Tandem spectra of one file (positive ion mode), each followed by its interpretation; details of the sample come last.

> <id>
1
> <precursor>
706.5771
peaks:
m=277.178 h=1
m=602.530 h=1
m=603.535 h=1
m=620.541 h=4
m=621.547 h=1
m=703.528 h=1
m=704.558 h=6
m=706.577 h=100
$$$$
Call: Formula candidates: C39H81NO7P+ (81% of fragment height). RT 10.0 min.

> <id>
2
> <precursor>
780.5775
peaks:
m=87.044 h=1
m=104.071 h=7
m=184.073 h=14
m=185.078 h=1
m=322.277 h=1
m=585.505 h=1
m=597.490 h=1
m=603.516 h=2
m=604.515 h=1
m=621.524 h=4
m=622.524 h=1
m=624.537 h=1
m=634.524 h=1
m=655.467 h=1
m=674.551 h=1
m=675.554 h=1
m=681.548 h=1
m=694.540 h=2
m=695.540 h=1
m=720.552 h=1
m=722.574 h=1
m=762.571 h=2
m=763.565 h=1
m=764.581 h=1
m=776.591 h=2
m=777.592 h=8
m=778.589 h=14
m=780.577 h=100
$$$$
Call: By mass alone: 104.071 C4H10NO2+, 87.044 C4H7O2+. RT 10.0 min.

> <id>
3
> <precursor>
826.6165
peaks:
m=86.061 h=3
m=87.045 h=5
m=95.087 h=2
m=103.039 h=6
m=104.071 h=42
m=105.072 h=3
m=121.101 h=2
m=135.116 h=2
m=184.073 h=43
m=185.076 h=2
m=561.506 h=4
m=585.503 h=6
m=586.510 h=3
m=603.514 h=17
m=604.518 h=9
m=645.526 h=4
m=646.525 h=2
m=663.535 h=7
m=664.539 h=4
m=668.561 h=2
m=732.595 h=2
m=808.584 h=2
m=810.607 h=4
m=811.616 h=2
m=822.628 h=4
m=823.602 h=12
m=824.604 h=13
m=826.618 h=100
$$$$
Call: By mass alone: 104.071 C4H10NO2+, 103.039 C4H7O3+. RT 10.3 min.

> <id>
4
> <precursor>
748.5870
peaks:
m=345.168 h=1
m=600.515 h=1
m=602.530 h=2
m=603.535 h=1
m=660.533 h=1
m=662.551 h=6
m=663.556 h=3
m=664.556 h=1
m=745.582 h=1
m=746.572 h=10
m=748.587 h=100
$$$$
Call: Formula candidates: C41H83NO8P+ (94% of fragment height). Losses from the precursor: C6H10O4 to 602.530. RT 10.2 min.

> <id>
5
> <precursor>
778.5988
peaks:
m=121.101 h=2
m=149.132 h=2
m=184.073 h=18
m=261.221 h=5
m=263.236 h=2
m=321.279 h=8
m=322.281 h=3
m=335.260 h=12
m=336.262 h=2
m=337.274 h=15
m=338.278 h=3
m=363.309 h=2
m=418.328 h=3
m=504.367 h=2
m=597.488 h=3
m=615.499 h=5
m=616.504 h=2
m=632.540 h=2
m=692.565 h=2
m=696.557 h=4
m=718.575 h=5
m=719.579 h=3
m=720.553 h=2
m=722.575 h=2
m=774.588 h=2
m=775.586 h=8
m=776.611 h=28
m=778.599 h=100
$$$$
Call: Not annotated. RT 10.5 min.

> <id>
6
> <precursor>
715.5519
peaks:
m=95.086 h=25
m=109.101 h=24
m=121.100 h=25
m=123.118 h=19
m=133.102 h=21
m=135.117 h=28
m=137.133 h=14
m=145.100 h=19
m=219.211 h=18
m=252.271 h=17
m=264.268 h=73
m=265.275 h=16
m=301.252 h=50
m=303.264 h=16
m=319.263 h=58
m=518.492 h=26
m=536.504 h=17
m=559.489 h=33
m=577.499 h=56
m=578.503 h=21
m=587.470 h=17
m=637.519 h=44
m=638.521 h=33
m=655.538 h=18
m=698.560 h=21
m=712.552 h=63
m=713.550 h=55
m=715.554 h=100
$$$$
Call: By mass alone: 137.133 C10H17+, 133.102 C10H13+, 95.086 C7H11+. RT 10.3 min.

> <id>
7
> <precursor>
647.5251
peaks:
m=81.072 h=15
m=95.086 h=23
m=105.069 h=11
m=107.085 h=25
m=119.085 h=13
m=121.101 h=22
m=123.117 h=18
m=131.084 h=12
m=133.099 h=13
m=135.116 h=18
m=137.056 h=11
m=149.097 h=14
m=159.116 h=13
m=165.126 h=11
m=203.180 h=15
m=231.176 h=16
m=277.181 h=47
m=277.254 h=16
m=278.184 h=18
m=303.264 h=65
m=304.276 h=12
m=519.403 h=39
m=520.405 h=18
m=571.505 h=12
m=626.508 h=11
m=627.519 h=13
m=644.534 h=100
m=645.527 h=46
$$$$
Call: Ion formula probably C40H71O6+. RT 10.4 min.

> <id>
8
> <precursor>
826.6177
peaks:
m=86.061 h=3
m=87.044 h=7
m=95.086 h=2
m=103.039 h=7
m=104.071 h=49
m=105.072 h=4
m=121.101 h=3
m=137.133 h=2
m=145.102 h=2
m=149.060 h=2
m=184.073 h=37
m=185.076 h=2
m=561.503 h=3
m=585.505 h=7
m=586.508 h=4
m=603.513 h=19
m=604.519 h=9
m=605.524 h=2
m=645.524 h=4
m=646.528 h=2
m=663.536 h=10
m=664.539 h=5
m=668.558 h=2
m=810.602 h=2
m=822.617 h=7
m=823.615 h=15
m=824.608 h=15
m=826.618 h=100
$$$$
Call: By mass alone: 104.071 C4H10NO2+, 103.039 C4H7O3+, 87.044 C4H7O2+. RT 10.3 min.

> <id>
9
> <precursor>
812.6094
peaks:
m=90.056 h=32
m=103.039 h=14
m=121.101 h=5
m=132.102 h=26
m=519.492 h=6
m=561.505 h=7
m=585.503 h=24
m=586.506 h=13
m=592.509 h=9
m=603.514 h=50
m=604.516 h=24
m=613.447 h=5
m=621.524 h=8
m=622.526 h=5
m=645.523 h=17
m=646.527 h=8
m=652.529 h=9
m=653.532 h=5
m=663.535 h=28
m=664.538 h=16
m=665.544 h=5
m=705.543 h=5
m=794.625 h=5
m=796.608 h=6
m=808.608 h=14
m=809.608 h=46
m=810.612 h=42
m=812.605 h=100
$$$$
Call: By mass alone: 132.102 C6H14NO2+, 103.039 C4H7O3+, 90.056 C3H8NO2+. RT 10.0 min.

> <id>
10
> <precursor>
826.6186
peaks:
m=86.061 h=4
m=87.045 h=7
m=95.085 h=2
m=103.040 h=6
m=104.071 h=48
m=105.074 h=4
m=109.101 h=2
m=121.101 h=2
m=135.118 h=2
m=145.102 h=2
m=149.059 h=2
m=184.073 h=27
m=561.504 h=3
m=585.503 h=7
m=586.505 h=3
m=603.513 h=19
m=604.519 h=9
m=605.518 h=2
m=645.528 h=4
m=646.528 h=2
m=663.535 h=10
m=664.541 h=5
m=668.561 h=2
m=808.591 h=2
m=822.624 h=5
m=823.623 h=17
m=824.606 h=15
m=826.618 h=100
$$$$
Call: By mass alone: 104.071 C4H10NO2+, 86.061 C4H8NO+. RT 10.4 min.

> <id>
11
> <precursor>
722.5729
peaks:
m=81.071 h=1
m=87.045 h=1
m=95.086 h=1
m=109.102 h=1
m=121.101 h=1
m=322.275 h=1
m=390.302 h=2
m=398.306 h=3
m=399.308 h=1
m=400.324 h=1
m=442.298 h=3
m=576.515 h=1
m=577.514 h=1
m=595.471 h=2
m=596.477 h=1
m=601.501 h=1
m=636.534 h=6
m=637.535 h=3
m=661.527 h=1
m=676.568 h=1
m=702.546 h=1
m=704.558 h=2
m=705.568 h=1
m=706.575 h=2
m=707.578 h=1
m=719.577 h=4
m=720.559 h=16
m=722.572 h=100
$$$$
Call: Formula candidates: C46H76NO5+ (66% of fragment height). Under C46H76NO5+: fragments: 676.568 C45H74NO3+, 636.534 C42H70NO3+, 601.501 C42H65O2+, 595.471 C39H63O4+, 576.515 C40H66NO+, 398.306 C26H40NO2+, 390.302 C24H40NO3+, 322.275 C20H36NO2+, 109.102 C8H13+, 95.086 C7H11+, 87.045 C4H7O2+. RT 10.1 min.

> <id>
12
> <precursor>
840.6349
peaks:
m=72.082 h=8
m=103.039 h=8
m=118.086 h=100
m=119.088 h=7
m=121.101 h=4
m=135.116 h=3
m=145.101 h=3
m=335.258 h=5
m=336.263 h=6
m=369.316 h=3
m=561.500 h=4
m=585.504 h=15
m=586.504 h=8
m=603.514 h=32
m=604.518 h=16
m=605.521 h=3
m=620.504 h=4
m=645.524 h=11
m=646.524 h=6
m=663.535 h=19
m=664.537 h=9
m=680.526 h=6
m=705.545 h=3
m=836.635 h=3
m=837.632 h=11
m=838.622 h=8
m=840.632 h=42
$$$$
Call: By mass alone: 118.086 C5H12NO2+, 103.039 C4H7O3+. RT 10.1 min.

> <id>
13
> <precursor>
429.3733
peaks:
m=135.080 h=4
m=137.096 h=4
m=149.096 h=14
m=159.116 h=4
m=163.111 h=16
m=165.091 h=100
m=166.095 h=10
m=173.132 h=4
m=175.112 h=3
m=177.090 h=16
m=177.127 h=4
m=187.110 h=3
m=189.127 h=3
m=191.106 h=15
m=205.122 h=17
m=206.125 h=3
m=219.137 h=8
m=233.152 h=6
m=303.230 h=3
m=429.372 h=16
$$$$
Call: Composition C29H49O2+; not identified further. A better scan would help confirm this. Confidence 0.96. RT 10.5 min.
Peaks: m/z 149.096 C10H13O+ | m/z 159.116 C12H15+ | m/z 163.111 C11H15O+ | m/z 165.091 C10H13O2+ | m/z 177.090 C11H13O2+ | m/z 191.106 C12H15O2+ | m/z 429.372 precursor
Chance of each structure for C29H48O2 [M+H]+: Cc1c(C)c2c(c(C)c1O)CCC(C)(C=CCC(C)CCCC(C)CCCC(C)C)O2 (23%) | something else (77%)

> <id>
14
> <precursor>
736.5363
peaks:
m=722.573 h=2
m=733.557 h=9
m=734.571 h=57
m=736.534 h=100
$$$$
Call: Ion formula probably C40H75NNaO9+. Another ion of the same compound would help confirm this. RT 10.0 min.

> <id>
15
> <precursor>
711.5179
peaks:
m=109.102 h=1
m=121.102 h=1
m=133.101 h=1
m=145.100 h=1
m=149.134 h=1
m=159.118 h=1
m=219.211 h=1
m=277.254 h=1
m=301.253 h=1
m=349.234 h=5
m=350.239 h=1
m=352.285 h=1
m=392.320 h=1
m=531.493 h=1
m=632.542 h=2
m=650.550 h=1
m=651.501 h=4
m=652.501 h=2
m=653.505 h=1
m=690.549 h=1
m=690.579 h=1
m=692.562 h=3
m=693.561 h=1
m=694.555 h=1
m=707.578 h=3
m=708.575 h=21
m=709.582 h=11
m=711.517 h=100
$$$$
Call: By mass alone: 133.101 C10H13+. RT 10.5 min.

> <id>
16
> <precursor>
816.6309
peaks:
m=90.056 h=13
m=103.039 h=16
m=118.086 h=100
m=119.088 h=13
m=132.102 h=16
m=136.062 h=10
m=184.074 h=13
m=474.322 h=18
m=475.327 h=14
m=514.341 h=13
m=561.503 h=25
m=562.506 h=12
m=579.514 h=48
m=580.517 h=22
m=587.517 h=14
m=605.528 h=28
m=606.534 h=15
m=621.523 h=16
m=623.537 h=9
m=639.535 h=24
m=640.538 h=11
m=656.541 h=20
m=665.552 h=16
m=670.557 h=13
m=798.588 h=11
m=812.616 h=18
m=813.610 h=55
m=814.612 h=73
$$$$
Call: By mass alone: 136.062 C5H6N5+, 132.102 C6H14NO2+, 118.086 C5H12NO2+, 103.039 C4H7O3+. RT 10.4 min.

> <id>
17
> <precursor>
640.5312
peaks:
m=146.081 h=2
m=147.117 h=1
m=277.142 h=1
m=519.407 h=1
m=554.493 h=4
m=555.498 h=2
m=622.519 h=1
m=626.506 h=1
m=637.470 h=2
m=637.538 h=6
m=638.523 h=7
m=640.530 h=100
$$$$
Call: By mass alone: 147.117 C11H15+, 146.081 C6H12NO3+. RT 10.1 min.

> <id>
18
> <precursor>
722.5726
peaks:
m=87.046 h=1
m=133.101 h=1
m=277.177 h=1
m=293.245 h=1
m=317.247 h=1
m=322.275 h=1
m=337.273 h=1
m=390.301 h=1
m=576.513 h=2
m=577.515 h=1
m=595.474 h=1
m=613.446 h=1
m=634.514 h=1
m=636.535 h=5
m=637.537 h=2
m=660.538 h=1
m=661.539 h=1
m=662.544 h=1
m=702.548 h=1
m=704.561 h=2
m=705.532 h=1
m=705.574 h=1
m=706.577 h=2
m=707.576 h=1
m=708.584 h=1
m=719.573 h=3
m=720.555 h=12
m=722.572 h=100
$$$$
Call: Formula candidates: C46H76NO5+ (70% of fragment height). Under C46H76NO5+: peaks explained: 704.561 C46H74NO4+, 660.538 C44H70NO3+, 636.535 C42H70NO3+, 595.474 C39H63O4+, 390.301 C24H40NO3+, 337.273 C21H37O3+, 322.275 C20H36NO2+, 317.247 C21H33O2+, 133.101 C10H13+. Losses from the precursor: H2O to 704.561. RT 10.2 min.

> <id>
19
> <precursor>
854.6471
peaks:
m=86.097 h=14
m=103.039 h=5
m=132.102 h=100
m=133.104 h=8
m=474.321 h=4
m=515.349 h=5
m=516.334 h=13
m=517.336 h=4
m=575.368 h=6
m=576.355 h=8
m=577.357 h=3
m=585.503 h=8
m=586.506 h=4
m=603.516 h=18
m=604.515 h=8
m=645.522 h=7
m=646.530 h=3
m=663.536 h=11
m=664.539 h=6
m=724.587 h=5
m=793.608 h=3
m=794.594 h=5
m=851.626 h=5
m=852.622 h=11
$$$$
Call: By mass alone: 132.102 C6H14NO2+, 86.097 C5H12N+. RT 10.3 min.

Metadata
Source given for the study: food metagenome
MS platform: maXis
Study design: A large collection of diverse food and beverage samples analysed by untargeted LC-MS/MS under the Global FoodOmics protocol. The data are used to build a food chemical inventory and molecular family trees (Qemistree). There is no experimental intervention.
Material: avocado
Method: dilution 1x
Dataset: GFOP - subsets - Qemistree
Tags: food, global foodomics
MassIVE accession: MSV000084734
